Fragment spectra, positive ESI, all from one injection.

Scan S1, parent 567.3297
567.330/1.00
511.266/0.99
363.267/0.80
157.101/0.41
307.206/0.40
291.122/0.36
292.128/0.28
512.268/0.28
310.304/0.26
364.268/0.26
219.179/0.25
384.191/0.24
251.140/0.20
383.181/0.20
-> Precursor loses C4H8 to 511.266. Small ions: 157.101 C12H13+. Retention 9.5 min.

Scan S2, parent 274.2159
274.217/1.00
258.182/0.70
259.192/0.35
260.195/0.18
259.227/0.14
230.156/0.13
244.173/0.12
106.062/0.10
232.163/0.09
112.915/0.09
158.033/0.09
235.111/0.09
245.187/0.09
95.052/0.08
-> C18H28NO+; most likely C18H27NO as [M+H]+. No structure assigned. Retention 8.5 min.

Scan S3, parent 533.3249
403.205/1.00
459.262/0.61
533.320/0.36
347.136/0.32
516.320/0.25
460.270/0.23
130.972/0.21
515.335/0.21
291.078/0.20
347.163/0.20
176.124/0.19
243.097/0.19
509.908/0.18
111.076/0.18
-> No confident match or formula. Retention 9.6 min.

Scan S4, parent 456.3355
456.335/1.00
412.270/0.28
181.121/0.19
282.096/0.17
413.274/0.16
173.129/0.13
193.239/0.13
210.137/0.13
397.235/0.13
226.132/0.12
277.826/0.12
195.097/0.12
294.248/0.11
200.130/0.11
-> Best ion formula, uncertain: C31H42N3+. A better scan would help confirm this. Much of the strong signal is not assigned to this ion. Retention 7.8 min.

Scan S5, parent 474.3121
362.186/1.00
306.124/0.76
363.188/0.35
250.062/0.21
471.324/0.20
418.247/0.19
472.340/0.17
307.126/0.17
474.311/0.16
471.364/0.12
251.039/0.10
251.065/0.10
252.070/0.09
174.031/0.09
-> Precursor loses C4H8 to 418.247. Retention 9.1 min.

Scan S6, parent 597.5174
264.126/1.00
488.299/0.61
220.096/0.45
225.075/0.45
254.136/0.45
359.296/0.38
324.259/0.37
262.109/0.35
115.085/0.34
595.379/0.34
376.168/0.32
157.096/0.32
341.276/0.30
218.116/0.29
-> Small ions: 115.085 C5H11N2O+. Retention 10.3 min.

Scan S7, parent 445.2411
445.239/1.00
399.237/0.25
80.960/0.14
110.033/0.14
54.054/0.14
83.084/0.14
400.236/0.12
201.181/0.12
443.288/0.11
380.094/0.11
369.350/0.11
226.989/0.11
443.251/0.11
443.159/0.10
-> Small ions: 110.033 C4H4N3O+, 83.084 C6H11+. Retention 12.9 min.

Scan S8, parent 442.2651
230.114/1.00 [C9H16N3O4+]
213.085/0.44
161.084/0.18
214.095/0.17 [C12H12N3O+]
246.078/0.17
188.076/0.17 [C5H10N5O3+]
171.077/0.16 [C7H11N2O3+]
86.094/0.16
184.112/0.16 [C13H14N+]
182.107/0.15
183.152/0.15
185.088/0.15
287.127/0.15 [C17H19O4+]
53.075/0.15
-> Best ion formula, uncertain: C20H36N5O6+. This spectrum alone may not be enough to confirm it. Retention 2.5 min.

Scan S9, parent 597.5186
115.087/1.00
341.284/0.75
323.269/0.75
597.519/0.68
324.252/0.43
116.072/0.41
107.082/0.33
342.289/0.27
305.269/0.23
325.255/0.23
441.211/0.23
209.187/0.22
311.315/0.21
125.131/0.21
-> Best ion formula, uncertain: C35H69N2O5+. Retention 9.5 min.

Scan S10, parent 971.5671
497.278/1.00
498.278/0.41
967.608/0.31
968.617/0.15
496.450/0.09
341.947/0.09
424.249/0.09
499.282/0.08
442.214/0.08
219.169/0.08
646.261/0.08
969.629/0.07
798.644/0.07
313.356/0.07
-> Best ion formula, uncertain: C56H86NaO8P2+. Another ion of the same compound would help confirm this. Retention 8.4 min.

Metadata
Source given for the study: Homo sapiens
Instrument: maXis
Preparation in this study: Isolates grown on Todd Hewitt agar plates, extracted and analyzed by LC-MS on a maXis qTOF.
Medium: Todd Hewitt agar
Material: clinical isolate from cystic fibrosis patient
Title: CF Strains Todd Hewitt Agar
Repository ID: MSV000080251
